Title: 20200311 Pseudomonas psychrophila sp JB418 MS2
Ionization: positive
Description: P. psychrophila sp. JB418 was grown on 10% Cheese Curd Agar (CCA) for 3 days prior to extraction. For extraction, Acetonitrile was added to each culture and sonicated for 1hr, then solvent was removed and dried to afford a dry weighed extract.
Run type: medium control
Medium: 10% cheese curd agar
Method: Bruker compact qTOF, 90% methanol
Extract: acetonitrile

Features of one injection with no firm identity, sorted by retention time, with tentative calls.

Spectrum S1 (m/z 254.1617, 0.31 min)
154.0744 / 7% | 167.1180 / 50% C9H15N2O+ (loss of C2H5N3O) | 168.1208 / 4% | 195.1136 / 100% C10H15N2O2+ (loss of CH5N3) | 196.1145 / 12%
What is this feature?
Tentatively Verpacamide A, NC(N)=NCCCC1NC(=O)C2CCCN2C1=O or a related isomer (C11H19N5O2, [M+H]+). Class: Carboxylic acids and derivatives. (p = 0.66).
Ranked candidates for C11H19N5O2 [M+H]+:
Verpacamide A, NC(N)=NCCCC1NC(=O)C2CCCN2C1=O 0.66
none of these 0.34

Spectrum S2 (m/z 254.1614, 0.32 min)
154.0741 / 7% | 167.1184 / 47% C9H15N2O+ (loss of C2H5N3O) | 195.1127 / 100% C10H15N2O2+ (loss of CH5N3) | 196.1162 / 11%
Best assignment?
Tentatively Verpacamide A, NC(N)=NCCCC1NC(=O)C2CCCN2C1=O or a related isomer (C11H19N5O2, [M+H]+). Class: Carboxylic acids and derivatives. (p = 0.66).
Ranked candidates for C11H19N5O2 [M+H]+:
Verpacamide A, NC(N)=NCCCC1NC(=O)C2CCCN2C1=O 0.66
none of these 0.34

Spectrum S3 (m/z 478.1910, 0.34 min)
305.0840 / 99% C10H18NaO9+ | 306.0866 / 9% | 329.0983 / 10% | 363.1123 / 13% | 364.1170 / 14% | 365.1057 / 100% | 366.1080 / 23% | 416.1927 / 12% | 434.2049 / 18% | 478.1866 / 37% C18H33NNaO12+ (precursor)
Annotation?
Likely formula C18H33NO12 ([M+Na]+, ion C18H33NNaO12+). A better scan would help confirm this. (p = 0.87)

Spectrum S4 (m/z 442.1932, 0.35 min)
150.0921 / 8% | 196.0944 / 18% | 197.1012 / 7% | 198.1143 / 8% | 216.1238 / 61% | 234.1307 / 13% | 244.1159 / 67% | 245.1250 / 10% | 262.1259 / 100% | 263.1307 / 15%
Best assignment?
The ion is C17H32NO12+. A better scan would help confirm this.

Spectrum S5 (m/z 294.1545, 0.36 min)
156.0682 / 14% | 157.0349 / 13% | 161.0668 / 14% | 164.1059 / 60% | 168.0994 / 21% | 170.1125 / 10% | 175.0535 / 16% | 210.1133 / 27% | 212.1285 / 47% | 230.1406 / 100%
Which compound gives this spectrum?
Best ion formula, uncertain: C12H24NO7+.

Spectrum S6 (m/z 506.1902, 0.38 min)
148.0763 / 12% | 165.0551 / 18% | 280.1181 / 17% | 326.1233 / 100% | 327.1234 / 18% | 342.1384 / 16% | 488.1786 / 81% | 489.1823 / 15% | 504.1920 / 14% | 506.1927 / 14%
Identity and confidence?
Mass differences fit H2O to 488.1786. Formula candidates: C25H29N3NaO7+ 0.56; C27H28N3O7+ 0.28. The first would be C25H29N3O7 as [M+Na]+. If C25H29N3NaO7+: fragment formulas: 488.1786 C25H27N3NaO6+, 327.1234 C19H19O5+, 326.1233 C15H20NO7+, 280.1181 C14H18NO5+, 165.0551 C9H9O3+, 148.0763 C9H10NO+.

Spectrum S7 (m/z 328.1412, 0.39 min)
145.0505 / 21% C6H9O4+ | 161.0655 / 27% | 162.0899 / 65% | 166.0882 / 30% | 174.0922 / 23% C11H12NO+ | 195.1100 / 21% | 198.0893 / 76% C10H14O4+• | 204.0965 / 23% | 244.0938 / 52% C11H16O6+• | 264.1219 / 100% C14H18NO4+ (loss of CH2O2 + H2O)
Best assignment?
Likely formula C15H21NO7 ([M+H]+, ion C15H22NO7+). A better scan would help confirm this. (p = 0.84)

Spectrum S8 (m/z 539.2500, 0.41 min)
150.0912 / 14% C9H12NO+ | 215.1380 / 15% C10H19N2O3+ | 216.1264 / 25% C13H16N2O+• | 293.1476 / 100% C15H21N2O4+ | 294.1523 / 20% | 323.1633 / 19% | 341.1703 / 39% C16H25N2O6+ | 359.1785 / 22% | 360.1908 / 9% | 378.1825 / 13%
Best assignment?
Likely formula C22H38N2O13 ([M+H]+, ion C22H39N2O13+). (p = 0.82)

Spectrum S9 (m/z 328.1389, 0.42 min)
161.0706 / 42% | 162.0906 / 40% C10H12NO+ | 166.0872 / 33% C9H12NO2+ | 171.0790 / 32% | 198.0922 / 75% C13H12NO+ | 202.0819 / 29% | 244.0983 / 76% C14H14NO3+ (loss of CH8O4) | 246.1110 / 37% C14H16NO3+ (loss of CH6O4) | 264.1235 / 100% C14H18NO4+ (loss of CH2O2 + H2O) | 292.1186 / 29% C15H18NO5+ (loss of 2 H2O)
Identity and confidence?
Likely formula C15H21NO7 ([M+H]+, ion C15H22NO7+). (p = 0.89)

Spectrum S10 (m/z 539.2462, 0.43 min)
150.0886 / 14% | 199.1197 / 13% | 215.1398 / 18% C10H19N2O3+ | 216.1234 / 29% C10H18NO4+ | 293.1497 / 100% C15H21N2O4+ | 294.1461 / 17% C16H22O5+• | 323.1603 / 21% | 341.1688 / 26% C16H25N2O6+ | 359.1746 / 22% C20H25NO5+• | 378.1912 / 19% C20H28NO6+
What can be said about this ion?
Likely formula C22H38N2O13 ([M+H]+, ion C22H39N2O13+). A better scan would help confirm this. (p = 0.83)

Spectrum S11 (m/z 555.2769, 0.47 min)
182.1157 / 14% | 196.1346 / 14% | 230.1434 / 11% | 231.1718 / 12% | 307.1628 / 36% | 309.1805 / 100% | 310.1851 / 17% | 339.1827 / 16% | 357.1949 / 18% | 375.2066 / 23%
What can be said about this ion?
Mass differences fit C12H20O10 to 231.1718.

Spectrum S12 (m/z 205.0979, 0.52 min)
145.0851 / 6% | 146.0607 / 100% C9H8NO+ (loss of C2H5NO) | 147.0647 / 6% | 147.0819 / 7% | 155.0622 / 22% | 156.9974 / 9% | 159.0932 / 36% | 160.0726 / 10% | 161.0467 / 12% C9H7NO2+• | 170.0624 / 19%
Which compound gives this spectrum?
Tentatively Tryptophan, NC(Cc1c[nH]c2ccccc12)C(=O)O or a related isomer (C11H12N2O2, [M+H]+). (p = 0.57).
Ranked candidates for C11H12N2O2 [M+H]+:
Tryptophan, NC(Cc1c[nH]c2ccccc12)C(=O)O 0.27
Banegasine, Nc1ccccc1C1=CNC(C(=O)O)C1 0.03
none of these 0.70

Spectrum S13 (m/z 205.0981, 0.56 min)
145.0771 / 5% | 146.0607 / 100% C9H8NO+ (loss of C2H5NO) | 147.0612 / 13% | 155.0589 / 9% | 157.0865 / 5% | 159.0988 / 24% | 170.0600 / 31% C11H8NO+ (loss of H2O + NH3) | 180.9883 / 5% | 199.0705 / 5% | 203.0402 / 5%
Annotation?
Likely formula C11H12N2O2 ([M+H]+, ion C11H13N2O2+). (p = 0.81).
Ranked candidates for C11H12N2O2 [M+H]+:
Tryptophan, NC(Cc1c[nH]c2ccccc12)C(=O)O 0.11
none of these 0.89

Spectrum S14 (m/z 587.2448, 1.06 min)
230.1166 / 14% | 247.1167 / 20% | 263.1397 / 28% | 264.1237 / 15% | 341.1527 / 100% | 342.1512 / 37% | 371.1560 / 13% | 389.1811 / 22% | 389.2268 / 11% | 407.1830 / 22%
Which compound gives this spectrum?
Mass differences fit C6H12O6 to 407.1830, C12H20O10 to 263.1397.

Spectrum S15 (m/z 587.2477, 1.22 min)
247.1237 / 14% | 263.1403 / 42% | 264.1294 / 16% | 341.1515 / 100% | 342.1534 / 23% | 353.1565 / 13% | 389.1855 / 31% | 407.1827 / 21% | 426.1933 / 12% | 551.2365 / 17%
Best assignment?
Mass differences fit C6H12O6 to 407.1827, C12H20O10 to 263.1403.
